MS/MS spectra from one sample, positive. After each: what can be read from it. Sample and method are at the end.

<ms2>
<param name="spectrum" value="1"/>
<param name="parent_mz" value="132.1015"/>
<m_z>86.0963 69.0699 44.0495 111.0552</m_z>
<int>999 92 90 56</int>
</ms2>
[M+H]+ of C6H13NO2; probably Leucine, CC(C)CC(N)C(=O)O or a near isomer. Likely class: Carboxylic acids and derivatives. Estimated probability 0.82. Retention 6.5 min. CE 50.
Fragment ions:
- m/z 44.0495 C2H6N+ loss of C4H8O2
- m/z 69.0699 C5H9+ loss of CH5NO2
- m/z 86.0963 C5H12N+ loss of CH2O2
Ranked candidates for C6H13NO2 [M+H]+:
- 82% Leucine, CC(C)CC(N)C(=O)O
- 18% something else

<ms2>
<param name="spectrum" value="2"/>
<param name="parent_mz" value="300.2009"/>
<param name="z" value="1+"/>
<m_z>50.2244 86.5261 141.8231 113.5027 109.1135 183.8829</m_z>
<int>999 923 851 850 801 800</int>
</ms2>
The ion is C12H30NO7+. A better scan would help confirm this. Much of the strong signal is not assigned to this ion. Retention 6.5 min. CE 50.

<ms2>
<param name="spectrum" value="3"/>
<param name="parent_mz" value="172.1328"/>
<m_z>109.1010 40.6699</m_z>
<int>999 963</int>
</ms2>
The ion is C9H18NO2+. A better scan would help confirm this. Estimated probability 0.98. Retention 6.5 min. CE 50.
Fragment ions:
- m/z 109.1010 C8H13+ loss of CH5NO2

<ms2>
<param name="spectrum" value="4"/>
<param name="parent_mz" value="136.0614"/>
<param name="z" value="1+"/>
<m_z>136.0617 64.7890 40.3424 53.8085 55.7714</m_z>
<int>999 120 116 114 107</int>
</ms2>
The ion is C5H6N5+. A better scan would help confirm this. Retention 6.5 min. CE 50.

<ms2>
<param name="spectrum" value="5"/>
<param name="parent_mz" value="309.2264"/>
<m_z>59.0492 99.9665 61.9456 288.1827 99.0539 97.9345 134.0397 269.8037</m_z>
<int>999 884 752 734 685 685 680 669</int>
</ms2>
Best ion formula, uncertain: C15H33O6+. A better scan would help confirm this. Much of the strong signal is not assigned to this ion. Retention 6.5 min. CE 50.

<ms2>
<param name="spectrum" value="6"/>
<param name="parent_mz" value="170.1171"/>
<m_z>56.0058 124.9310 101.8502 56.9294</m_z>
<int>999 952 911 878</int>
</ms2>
Best ion formula, uncertain: C9H16NO2+. A better scan would help confirm this. Much of the strong signal is not assigned to this ion. Retention 6.5 min. CE 50.

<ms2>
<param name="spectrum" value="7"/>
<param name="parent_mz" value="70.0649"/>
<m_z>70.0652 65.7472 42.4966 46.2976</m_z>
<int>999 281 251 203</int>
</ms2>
The ion is C4H8N+. This ion alone may not settle the call. Retention 6.5 min. CE 50.

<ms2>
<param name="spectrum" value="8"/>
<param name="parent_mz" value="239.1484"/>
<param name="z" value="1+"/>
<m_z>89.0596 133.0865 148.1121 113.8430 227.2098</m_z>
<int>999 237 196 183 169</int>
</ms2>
Likely formula C10H22O6 ([M+H]+, ion C10H23O6+). Estimated probability 0.88. Retention 6.5 min. CE 50.
Fragment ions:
- m/z 89.0596 C4H9O2+ loss of C6H14O4
- m/z 133.0865 C6H13O3+ loss of C4H10O3
Ranked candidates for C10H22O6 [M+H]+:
- 36% pentaethylene glycol, OCCOCCOCCOCCOCCO
- 64% something else

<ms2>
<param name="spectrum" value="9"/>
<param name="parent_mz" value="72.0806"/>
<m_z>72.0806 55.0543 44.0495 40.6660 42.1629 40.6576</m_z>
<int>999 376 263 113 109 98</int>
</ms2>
Likely formula C4H9N ([M+H]+, ion C4H10N+). Estimated probability 0.88. Retention 6.5 min. CE 50.
Fragment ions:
- m/z 44.0495 C2H6N+ loss of C2H4
- m/z 55.0543 C4H7+ loss of NH3
- m/z 72.0806 C4H10N+ (precursor)
Ranked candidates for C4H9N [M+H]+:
- 18% Pyrrolidine, C1CCNC1
- 3% butan-1-imine, CCCC=N
- 79% something else

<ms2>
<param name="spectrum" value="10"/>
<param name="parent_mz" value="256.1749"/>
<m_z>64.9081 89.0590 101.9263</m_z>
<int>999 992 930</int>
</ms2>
The ion is C10H26NO6+. This ion alone may not settle the call. Retention 6.5 min. CE 50.

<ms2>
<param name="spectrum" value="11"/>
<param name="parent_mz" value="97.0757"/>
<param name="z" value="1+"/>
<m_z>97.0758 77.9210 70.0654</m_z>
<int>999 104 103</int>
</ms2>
The ion is C5H9N2+. Retention 6.5 min. CE 50.

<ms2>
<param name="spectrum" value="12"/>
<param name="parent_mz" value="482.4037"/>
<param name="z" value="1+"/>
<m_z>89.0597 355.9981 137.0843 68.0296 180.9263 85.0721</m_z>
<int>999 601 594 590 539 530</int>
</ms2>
Best ion formula, uncertain: C25H56NO7+. A better scan would help confirm this. Retention 6.5 min. CE 50.

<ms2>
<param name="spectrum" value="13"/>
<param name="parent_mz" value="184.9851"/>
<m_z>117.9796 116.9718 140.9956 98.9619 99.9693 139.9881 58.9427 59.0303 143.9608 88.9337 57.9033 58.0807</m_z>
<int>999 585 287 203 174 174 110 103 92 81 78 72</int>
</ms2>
Reads as inorganic or metal-containing ion. Estimated probability 0.80. Retention 6.6 min. CE 50.

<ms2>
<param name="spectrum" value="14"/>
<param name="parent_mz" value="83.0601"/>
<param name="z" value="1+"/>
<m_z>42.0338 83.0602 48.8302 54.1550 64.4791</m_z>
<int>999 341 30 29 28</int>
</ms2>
The ion is C4H7N2+. A better scan would help confirm this. Estimated probability 0.97. Retention 6.6 min. CE 50.
Fragment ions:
- m/z 42.0338 C2H4N+ loss of C2H3N
- m/z 83.0602 C4H7N2+ (precursor)

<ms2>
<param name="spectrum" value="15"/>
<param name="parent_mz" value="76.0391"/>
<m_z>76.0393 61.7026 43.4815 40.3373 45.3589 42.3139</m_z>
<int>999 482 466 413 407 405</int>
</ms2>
Best ion formula, uncertain: C2H6NO2+. A better scan would help confirm this. Much of the strong signal is not assigned to this ion. Retention 6.6 min. CE 50.

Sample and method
Mass spectrometer: Thermo Orbitrap Exploris 240
Run type: blank
Data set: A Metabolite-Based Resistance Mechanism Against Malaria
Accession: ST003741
